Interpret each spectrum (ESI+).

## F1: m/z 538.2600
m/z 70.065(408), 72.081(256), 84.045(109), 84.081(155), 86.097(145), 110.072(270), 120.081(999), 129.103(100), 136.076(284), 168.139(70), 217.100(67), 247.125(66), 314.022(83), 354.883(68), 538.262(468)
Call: By mass alone: 136.076 C8H10NO+, 129.103 C6H13N2O+, 120.081 C8H10N+, 110.072 C5H8N3+, 86.097 C5H12N+, 84.081 C5H10N+, 84.045 C4H6NO+, 72.081 C4H10N+, 70.065 C4H8N+. Commonly read as 136.076 (tyrosine immonium), 120.081 (phenylalanine immonium), 110.072 (histidine immonium), though other structures fit. No formula scored well. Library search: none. Retention 1.1 min.

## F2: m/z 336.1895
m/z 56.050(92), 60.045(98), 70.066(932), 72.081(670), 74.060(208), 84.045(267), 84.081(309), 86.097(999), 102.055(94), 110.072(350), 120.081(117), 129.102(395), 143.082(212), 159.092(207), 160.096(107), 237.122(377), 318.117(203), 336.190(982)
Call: Tentatively Pro-Val-Val, CC(C)C(NC(=O)C(NC(=O)C1CCCN1)C(C)C)C(=O)O or a related isomer (C15H27N3O4, [M+Na]+). Another ion of the same compound would help confirm this. Confidence 0.56. Retention 1.1 min.
Peaks: 336.190 C15H27N3NaO4+ (precursor); 237.122 C10H18N2NaO3+; 159.092 C10H11N2+; 143.082 C6H11N2O2+; 129.102 C6H13N2O+; 120.081 C8H10N+; 110.072 C5H8N3+; 102.055 C4H8NO2+; 86.097 C5H12N+; 84.081 C5H10N+; 84.045 C4H6NO+; 74.060 C3H8NO+; 72.081 C4H10N+; 70.066 C4H8N+; 60.045 C2H6NO+; 56.050 C3H6N+

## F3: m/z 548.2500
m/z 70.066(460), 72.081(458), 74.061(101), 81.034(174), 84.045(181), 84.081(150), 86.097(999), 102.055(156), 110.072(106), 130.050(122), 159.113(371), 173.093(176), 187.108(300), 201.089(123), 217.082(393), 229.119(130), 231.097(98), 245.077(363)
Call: By mass alone: 173.093 C7H13N2O3+, 159.113 C7H15N2O2+, 130.050 C5H8NO3+, 110.072 C5H8N3+, 102.055 C4H8NO2+, 86.097 C5H12N+, 84.081 C5H10N+, 84.045 C4H6NO+, 81.034 C5H5O+, 74.061 C3H8NO+, 72.081 C4H10N+, 70.066 C4H8N+. Commonly read as 86.097 (leucine or isoleucine immonium), 84.045 (glutamate or glutamine fragment), 70.066 (proline immonium), though other structures fit. No formula scored well. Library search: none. Retention 1.2 min.

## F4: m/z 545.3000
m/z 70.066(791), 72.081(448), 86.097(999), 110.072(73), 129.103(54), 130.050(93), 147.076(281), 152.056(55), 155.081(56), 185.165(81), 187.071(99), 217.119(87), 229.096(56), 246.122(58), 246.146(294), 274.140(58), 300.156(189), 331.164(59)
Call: By mass alone: 147.076 C5H11N2O3+, 130.050 C5H8NO3+, 129.103 C6H13N2O+, 110.072 C5H8N3+, 86.097 C5H12N+, 72.081 C4H10N+, 70.066 C4H8N+. Commonly read as 86.097 (leucine or isoleucine immonium), 70.066 (proline immonium), though other structures fit. No formula scored well. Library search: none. Retention 1.2 min.

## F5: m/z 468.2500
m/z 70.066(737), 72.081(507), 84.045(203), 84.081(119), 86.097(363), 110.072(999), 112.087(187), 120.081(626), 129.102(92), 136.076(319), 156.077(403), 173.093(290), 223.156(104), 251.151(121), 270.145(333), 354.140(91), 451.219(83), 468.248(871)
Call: Tentative formulas, best first: C26H34N3O5+ 0.69. If right, neutral C26H33N3O5, [M+H]+. Under C26H34N3O5+: fragment formulas: 270.145 C12H20N3O4+, 173.093 C7H13N2O3+, 156.077 C6H10N3O2+, 136.076 C8H10NO+, 129.102 C6H13N2O+, 120.081 C8H10N+, 112.087 C5H10N3+, 110.072 C5H8N3+, 86.097 C5H12N+, 84.081 C5H10N+, 84.045 C4H6NO+, 72.081 C4H10N+, 70.066 C4H8N+. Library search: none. Retention 1.1 min.

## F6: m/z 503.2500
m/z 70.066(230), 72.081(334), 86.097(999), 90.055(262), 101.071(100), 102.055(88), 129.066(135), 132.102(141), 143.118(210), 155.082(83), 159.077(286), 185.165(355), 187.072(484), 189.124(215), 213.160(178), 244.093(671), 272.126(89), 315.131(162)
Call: By mass alone: 159.077 C6H11N2O3+, 155.082 C7H11N2O2+, 143.118 C7H15N2O+, 132.102 C6H14NO2+, 129.066 C5H9N2O2+, 102.055 C4H8NO2+, 101.071 C4H9N2O+, 90.055 C3H8NO2+, 86.097 C5H12N+, 72.081 C4H10N+, 70.066 C4H8N+. Commonly read as 86.097 (leucine or isoleucine immonium), 70.066 (proline immonium), though other structures fit. Tentative formulas, best first: C25H35N4O7+ 0.23. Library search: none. Retention 1.2 min.

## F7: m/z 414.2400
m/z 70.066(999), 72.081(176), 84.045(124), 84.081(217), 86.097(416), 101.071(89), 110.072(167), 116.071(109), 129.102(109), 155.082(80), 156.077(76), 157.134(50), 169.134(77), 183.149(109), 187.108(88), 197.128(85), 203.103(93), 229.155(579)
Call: By mass alone: 169.134 C9H17N2O+, 156.077 C6H10N3O2+, 155.082 C7H11N2O2+, 129.102 C6H13N2O+, 116.071 C5H10NO2+, 110.072 C5H8N3+, 101.071 C4H9N2O+, 86.097 C5H12N+, 84.081 C5H10N+, 84.045 C4H6NO+, 72.081 C4H10N+, 70.066 C4H8N+. Commonly read as 110.072 (histidine immonium), 86.097 (leucine or isoleucine immonium), 84.081 (lysine or pipecolate immonium), though other structures fit. Tentative formulas, best first: C23H32N3O4+ 0.17. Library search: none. Retention 1.3 min.

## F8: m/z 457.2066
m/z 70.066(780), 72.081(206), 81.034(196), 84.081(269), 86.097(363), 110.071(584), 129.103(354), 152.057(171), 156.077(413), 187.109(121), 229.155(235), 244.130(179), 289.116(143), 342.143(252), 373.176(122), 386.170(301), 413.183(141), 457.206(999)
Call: Ion C21H30N4NaO6+, likely [M+Na]+ of C21H30N4O6; structure open. Class: Polypeptides. Confidence 0.88. Retention 1.2 min.
Ranked candidates for C21H30N4O6 [M+Na]+: CC(NC(=O)C1CCCN1C(=O)C(NC(=O)C(N)Cc1ccccc1)C(C)O)C(=O)O (in silico) (0.08); CC(NC(=O)C1CCCN1C(=O)C(Cc1ccccc1)NC(=O)C(N)C(C)O)C(=O)O (in silico) (0.05); none of these (0.87)
Peaks: 457.206 C21H30N4NaO6+ (precursor); 386.170 C18H25N3NaO5+; 373.176 C20H25N2O5+; 342.143 C16H21N3NaO4+; 289.116 C13H18N2NaO4+; 244.130 C10H18N3O4+; 229.155 C11H21N2O3+; 187.109 C8H15N2O3+; 156.077 C6H10N3O2+; 129.103 C6H13N2O+; 110.071 C5H8N3+; 86.097 C5H12N+; 84.081 C5H10N+; 81.034 C5H5O+; 72.081 C4H10N+; 70.066 C4H8N+

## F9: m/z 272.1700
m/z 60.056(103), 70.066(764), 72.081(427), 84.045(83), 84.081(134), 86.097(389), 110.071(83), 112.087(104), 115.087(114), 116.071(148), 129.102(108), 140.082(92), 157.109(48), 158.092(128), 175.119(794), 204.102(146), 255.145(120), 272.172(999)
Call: By mass alone: 158.092 C6H12N3O2+, 140.082 C6H10N3O+, 129.102 C6H13N2O+, 116.071 C5H10NO2+, 115.087 C5H11N2O+, 112.087 C5H10N3+, 110.071 C5H8N3+, 86.097 C5H12N+, 84.081 C5H10N+, 84.045 C4H6NO+, 72.081 C4H10N+, 70.066 C4H8N+. Commonly read as 86.097 (leucine or isoleucine immonium), 84.081 (lysine or pipecolate immonium), 70.066 (proline immonium), though other structures fit. No formula scored well. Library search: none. Retention 1.1 min.

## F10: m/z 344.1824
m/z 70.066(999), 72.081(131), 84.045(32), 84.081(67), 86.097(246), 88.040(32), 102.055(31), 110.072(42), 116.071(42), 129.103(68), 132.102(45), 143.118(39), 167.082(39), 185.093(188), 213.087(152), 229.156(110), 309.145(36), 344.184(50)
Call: Tentatively Asp-Pro-Ile, CCC(C)C(NC(=O)C1CCCN1C(=O)C(N)CC(=O)O)C(=O)O or a related isomer (C15H25N3O6, [M+H]+). Confidence 0.52. Retention 1.3 min.
Ranked candidates for C15H25N3O6 [M+H]+: Asp-Pro-Ile, CCC(C)C(NC(=O)C1CCCN1C(=O)C(N)CC(=O)O)C(=O)O (0.24); Asp-Pro-Leu, CC(C)CC(NC(=O)C1CCCN1C(=O)C(N)CC(=O)O)C(=O)O (0.16); none of these (0.60)
Peaks: 344.184 C15H26N3O6+ (precursor); 229.156 C11H21N2O3+; 213.087 C9H13N2O4+; 185.093 C8H13N2O3+; 132.102 C6H14NO2+; 129.103 C6H13N2O+; 116.071 C5H10NO2+; 110.072 C5H8N3+; 86.097 C5H12N+; 84.081 C5H10N+; 72.081 C4H10N+; 70.066 C4H8N+

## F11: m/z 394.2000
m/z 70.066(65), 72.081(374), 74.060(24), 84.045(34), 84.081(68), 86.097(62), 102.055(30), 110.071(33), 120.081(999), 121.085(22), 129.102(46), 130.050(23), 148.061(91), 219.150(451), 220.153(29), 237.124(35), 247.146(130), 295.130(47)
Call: By mass alone: 148.061 C5H10NO4+, 120.081 C8H10N+, 86.097 C5H12N+, 84.081 C5H10N+, 72.081 C4H10N+, 70.066 C4H8N+. Commonly read as 120.081 (phenylalanine immonium), though other structures fit. No formula scored well. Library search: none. Retention 1.2 min.

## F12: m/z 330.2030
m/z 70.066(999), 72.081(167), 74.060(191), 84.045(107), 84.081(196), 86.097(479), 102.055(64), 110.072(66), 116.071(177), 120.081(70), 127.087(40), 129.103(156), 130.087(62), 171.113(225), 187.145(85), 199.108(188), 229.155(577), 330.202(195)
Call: Ion C15H28N3O5+, likely [M+H]+ of C15H27N3O5; structure open. Class: Carboxylic acids and derivatives. Confidence 0.97. Retention 1.3 min.
Ranked candidates for C15H27N3O5 [M+H]+: Thr-Ile-Pro, CCC(C)C(NC(=O)C(N)C(C)O)C(=O)N1CCCC1C(=O)O (0.18); Thr-Pro-Ile, CCC(C)C(NC(=O)C1CCCN1C(=O)C(N)C(C)O)C(=O)O (0.04); none of these (0.78)
Peaks: 330.202 C15H28N3O5+ (precursor); 229.155 C11H21N2O3+; 199.108 C9H15N2O3+; 187.145 C9H19N2O2+; 171.113 C8H15N2O2+; 130.087 C6H12NO2+; 129.103 C6H13N2O+; 127.087 C6H11N2O+; 120.081 C8H10N+; 116.071 C5H10NO2+; 110.072 C5H8N3+; 102.055 C4H8NO2+; 86.097 C5H12N+; 84.081 C5H10N+; 84.045 C4H6NO+; 74.060 C3H8NO+; 72.081 C4H10N+; 70.066 C4H8N+

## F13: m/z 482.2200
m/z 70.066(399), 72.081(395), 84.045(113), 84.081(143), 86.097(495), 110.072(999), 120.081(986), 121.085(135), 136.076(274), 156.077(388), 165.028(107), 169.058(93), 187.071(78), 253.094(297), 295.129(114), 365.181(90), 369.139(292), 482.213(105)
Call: By mass alone: 156.077 C6H10N3O2+, 136.076 C8H10NO+, 120.081 C8H10N+, 110.072 C5H8N3+, 86.097 C5H12N+, 84.081 C5H10N+, 84.045 C4H6NO+, 72.081 C4H10N+, 70.066 C4H8N+. Commonly read as 136.076 (tyrosine immonium), 120.081 (phenylalanine immonium), 110.072 (histidine immonium), though other structures fit. No formula scored well. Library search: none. Retention 1.1 min.

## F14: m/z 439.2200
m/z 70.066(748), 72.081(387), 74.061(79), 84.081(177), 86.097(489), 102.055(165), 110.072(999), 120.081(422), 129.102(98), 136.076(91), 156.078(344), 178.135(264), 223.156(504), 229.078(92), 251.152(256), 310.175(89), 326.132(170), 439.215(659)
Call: By mass alone: 136.076 C8H10NO+, 129.102 C6H13N2O+, 120.081 C8H10N+, 110.072 C5H8N3+, 102.055 C4H8NO2+, 86.097 C5H12N+, 84.081 C5H10N+, 74.061 C3H8NO+, 72.081 C4H10N+, 70.066 C4H8N+. Commonly read as 120.081 (phenylalanine immonium), 110.072 (histidine immonium), 86.097 (leucine or isoleucine immonium), though other structures fit. No formula scored well. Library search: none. Retention 1.2 min.

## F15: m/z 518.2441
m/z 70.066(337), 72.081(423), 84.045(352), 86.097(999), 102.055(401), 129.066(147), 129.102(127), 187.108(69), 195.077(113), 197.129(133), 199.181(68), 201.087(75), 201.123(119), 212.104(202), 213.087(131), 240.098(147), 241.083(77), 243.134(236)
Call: Ion C21H36N5O10+, likely [M+H]+ of C21H35N5O10; structure open. Confidence 0.73. Retention 1.3 min.
Peaks: 243.134 C11H19N2O4+; 241.083 C10H13N2O5+; 240.098 C10H14N3O4+; 213.087 C9H13N2O4+; 212.104 C9H14N3O3+; 201.087 C8H13N2O4+; 199.181 C11H23N2O+; 197.129 C10H17N2O2+; 195.077 C9H11N2O3+; 187.108 C8H15N2O3+; 129.102 C6H13N2O+; 129.066 C5H9N2O2+; 102.055 C4H8NO2+; 86.097 C5H12N+; 84.045 C4H6NO+; 72.081 C4H10N+; 70.066 C4H8N+

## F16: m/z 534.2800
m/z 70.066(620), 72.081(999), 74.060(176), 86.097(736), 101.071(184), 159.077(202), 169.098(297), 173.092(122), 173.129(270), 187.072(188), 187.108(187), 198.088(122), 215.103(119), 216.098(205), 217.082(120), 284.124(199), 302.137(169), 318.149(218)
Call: By mass alone: 173.129 C8H17N2O2+, 173.092 C7H13N2O3+, 169.098 C8H13N2O2+, 159.077 C6H11N2O3+, 101.071 C4H9N2O+, 86.097 C5H12N+, 74.060 C3H8NO+, 72.081 C4H10N+, 70.066 C4H8N+. Commonly read as 86.097 (leucine or isoleucine immonium), 70.066 (proline immonium), though other structures fit. No formula scored well. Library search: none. Retention 1.3 min.

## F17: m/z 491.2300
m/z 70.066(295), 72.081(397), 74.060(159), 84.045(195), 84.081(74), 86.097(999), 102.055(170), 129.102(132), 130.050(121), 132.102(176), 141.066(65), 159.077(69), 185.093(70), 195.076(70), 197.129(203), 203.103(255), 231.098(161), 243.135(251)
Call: By mass alone: 159.077 C6H11N2O3+, 141.066 C6H9N2O2+, 132.102 C6H14NO2+, 130.050 C5H8NO3+, 129.102 C6H13N2O+, 102.055 C4H8NO2+, 86.097 C5H12N+, 84.081 C5H10N+, 84.045 C4H6NO+, 74.060 C3H8NO+, 72.081 C4H10N+, 70.066 C4H8N+. Commonly read as 86.097 (leucine or isoleucine immonium), 84.045 (glutamate or glutamine fragment), 70.066 (proline immonium), though other structures fit. No formula scored well. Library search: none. Retention 1.3 min.

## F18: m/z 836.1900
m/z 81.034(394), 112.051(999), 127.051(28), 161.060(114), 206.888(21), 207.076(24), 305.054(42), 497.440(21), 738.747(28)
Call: Ion formula probably C29H40N7O18P2+. Confidence 0.56. Retention 1.3 min.
Ranked candidates for C29H39N7O18P2 [M+H]+: Cc1cn(C2CC(O)C(COP(=O)(O)OC3CC(n4ccc(N)nc4=O)OC3COP(=O)(O)OC3CC(n4cc(C)c(=O)[nH]c4=O)OC3CO)O2)c(=O)[nH]c1=O (0.23); Cc1cn(C2CC(OP(=O)(O)OCC3OC(n4cc(C)c(=O)[nH]c4=O)CC3OP(=O)(O)OCC3OC(n4ccc(N)nc4=O)CC3O)C(CO)O2)c(=O)[nH]c1=O (0.20); Cc1cn(C2CC(O)C(COP(=O)(O)OC3CC(n4cc(C)c(=O)[nH]c4=O)OC3COP(=O)(O)OC3CC(n4ccc(N)nc4=O)OC3CO)O2)c(=O)[nH]c1=O (in silico) (0.03); none of these (0.54)
Peaks: 112.051 C4H6N3O+; 81.034 C5H5O+

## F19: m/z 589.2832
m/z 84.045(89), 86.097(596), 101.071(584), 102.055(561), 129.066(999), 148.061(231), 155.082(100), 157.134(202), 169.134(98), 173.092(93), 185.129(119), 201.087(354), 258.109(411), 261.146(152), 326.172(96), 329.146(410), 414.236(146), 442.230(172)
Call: Ion C24H41N6O11+, likely [M+H]+ of C24H40N6O11; structure open. Class: Carboxylic acids and derivatives. Confidence 0.90. Retention 1.2 min.
Peaks: 414.236 C18H32N5O6+; 326.172 C15H24N3O5+; 258.109 C10H16N3O5+; 201.087 C8H13N2O4+; 185.129 C9H17N2O2+; 173.092 C7H13N2O3+; 169.134 C9H17N2O+; 157.134 C8H17N2O+; 155.082 C7H11N2O2+; 148.061 C5H10NO4+; 129.066 C5H9N2O2+; 102.055 C4H8NO2+; 101.071 C4H9N2O+; 86.097 C5H12N+; 84.045 C4H6NO+

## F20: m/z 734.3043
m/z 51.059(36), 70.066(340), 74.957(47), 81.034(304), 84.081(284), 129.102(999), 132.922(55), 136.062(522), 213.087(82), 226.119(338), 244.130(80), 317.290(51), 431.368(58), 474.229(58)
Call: Ion C29H48N7O13S+, likely [M+H]+ of C29H47N7O13S; structure open. A better scan would help confirm this. Confidence 0.83. Retention 1.3 min.
Ranked candidates for C29H47N7O13S [M+H]+: CSCCC(NC(=O)C(CC(=O)O)NC(=O)C1CCCN1C(=O)C(CCC(=O)O)NC(=O)C(CCCCN)NC(=O)C(N)CC(=O)O)C(=O)O (in silico) (0.08); CSCCC(NC(=O)C(CC(=O)O)NC(=O)C1CCCN1C(=O)C(CCC(=O)O)NC(=O)C(CC(=O)O)NC(=O)C(N)CCCCN)C(=O)O (in silico) (0.03); none of these (0.89)
Peaks: 244.130 C10H18N3O4+; 226.119 C10H16N3O3+; 213.087 C9H13N2O4+; 136.062 C5H6N5+; 129.102 C6H13N2O+; 84.081 C5H10N+; 81.034 C5H5O+; 70.066 C4H8N+

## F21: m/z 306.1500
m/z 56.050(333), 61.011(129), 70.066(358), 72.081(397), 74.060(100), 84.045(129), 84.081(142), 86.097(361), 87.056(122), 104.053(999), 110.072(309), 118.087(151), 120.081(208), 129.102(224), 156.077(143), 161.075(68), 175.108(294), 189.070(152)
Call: Likely Met-Gly-Val, CSCCC(N)C(=O)NCC(=O)NC(C(=O)O)C(C)C or a close isomer (C12H23N3O4S, [M+H]+). Class: Carboxylic acids and derivatives. Confidence 0.74. Retention 1.3 min.
Ranked candidates for C12H23N3O4S [M+H]+: Met-Gly-Val, CSCCC(N)C(=O)NCC(=O)NC(C(=O)O)C(C)C (0.74); none of these (0.26)
Peaks: 189.070 C7H13N2O2S+; 175.108 C7H15N2O3+; 161.075 C6H13N2OS+; 156.077 C6H10N3O2+; 129.102 C6H13N2O+; 120.081 C8H10N+; 118.087 C5H12NO2+; 110.072 C5H8N3+; 104.053 C4H10NS+; 87.056 C3H7N2O+; 86.097 C5H12N+; 84.081 C5H10N+; 84.045 C4H6NO+; 74.060 C3H8NO+; 72.081 C4H10N+; 70.066 C4H8N+; 61.011 C2H5S+; 56.050 C3H6N+

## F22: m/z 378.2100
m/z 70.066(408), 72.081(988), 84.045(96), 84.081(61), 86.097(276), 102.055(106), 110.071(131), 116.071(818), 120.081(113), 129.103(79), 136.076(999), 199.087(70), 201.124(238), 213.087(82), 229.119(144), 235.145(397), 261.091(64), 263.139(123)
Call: By mass alone: 136.076 C8H10NO+, 129.103 C6H13N2O+, 120.081 C8H10N+, 116.071 C5H10NO2+, 110.071 C5H8N3+, 102.055 C4H8NO2+, 86.097 C5H12N+, 84.081 C5H10N+, 84.045 C4H6NO+, 72.081 C4H10N+, 70.066 C4H8N+. Commonly read as 136.076 (tyrosine immonium), 86.097 (leucine or isoleucine immonium), 70.066 (proline immonium), though other structures fit. No formula scored well. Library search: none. Retention 1.2 min.

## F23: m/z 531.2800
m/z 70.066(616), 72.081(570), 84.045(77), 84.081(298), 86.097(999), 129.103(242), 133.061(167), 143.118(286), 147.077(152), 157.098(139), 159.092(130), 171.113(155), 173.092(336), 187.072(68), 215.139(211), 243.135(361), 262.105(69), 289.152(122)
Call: By mass alone: 173.092 C7H13N2O3+, 171.113 C8H15N2O2+, 159.092 C10H11N2+, 157.098 C7H13N2O2+, 147.077 C5H11N2O3+, 143.118 C7H15N2O+, 129.103 C6H13N2O+, 86.097 C5H12N+, 84.081 C5H10N+, 84.045 C4H6NO+, 72.081 C4H10N+, 70.066 C4H8N+. Commonly read as 86.097 (leucine or isoleucine immonium), 84.081 (lysine or pipecolate immonium), 70.066 (proline immonium), though other structures fit. No formula scored well. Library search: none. Retention 1.2 min.

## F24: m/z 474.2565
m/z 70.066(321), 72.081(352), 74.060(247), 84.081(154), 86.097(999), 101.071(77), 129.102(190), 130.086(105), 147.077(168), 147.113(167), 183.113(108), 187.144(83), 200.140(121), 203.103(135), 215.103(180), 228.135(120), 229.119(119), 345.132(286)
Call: Ion formula probably C20H36N5O8+. A better scan would help confirm this. Confidence 0.72. Retention 1.2 min.
Peaks: 345.132 C17H19N3O5+•; 229.119 C10H17N2O4+; 228.135 C10H18N3O3+; 215.103 C9H15N2O4+; 203.103 C8H15N2O4+; 200.140 C9H18N3O2+; 187.144 C9H19N2O2+; 183.113 C9H15N2O2+; 147.113 C6H15N2O2+; 147.077 C5H11N2O3+; 130.086 C6H12NO2+; 129.102 C6H13N2O+; 101.071 C4H9N2O+; 86.097 C5H12N+; 84.081 C5H10N+; 74.060 C3H8NO+; 72.081 C4H10N+; 70.066 C4H8N+

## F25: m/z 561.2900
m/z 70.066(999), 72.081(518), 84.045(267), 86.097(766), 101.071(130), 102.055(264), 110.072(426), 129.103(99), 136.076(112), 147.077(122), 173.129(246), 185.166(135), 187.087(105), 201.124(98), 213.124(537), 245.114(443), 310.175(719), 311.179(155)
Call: By mass alone: 147.077 C5H11N2O3+, 136.076 C8H10NO+, 129.103 C6H13N2O+, 110.072 C5H8N3+, 102.055 C4H8NO2+, 101.071 C4H9N2O+, 86.097 C5H12N+, 84.045 C4H6NO+, 72.081 C4H10N+, 70.066 C4H8N+. Commonly read as 110.072 (histidine immonium), 86.097 (leucine or isoleucine immonium), 84.045 (glutamate or glutamine fragment), though other structures fit. No formula scored well. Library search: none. Retention 1.2 min.

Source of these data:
Sample origin: Mus musculus
Instrument: Q Exactive
Extract: methanol-water (1:1)
Method: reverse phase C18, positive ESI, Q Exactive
Data set: ABX 3D Mouse Plates 1-16
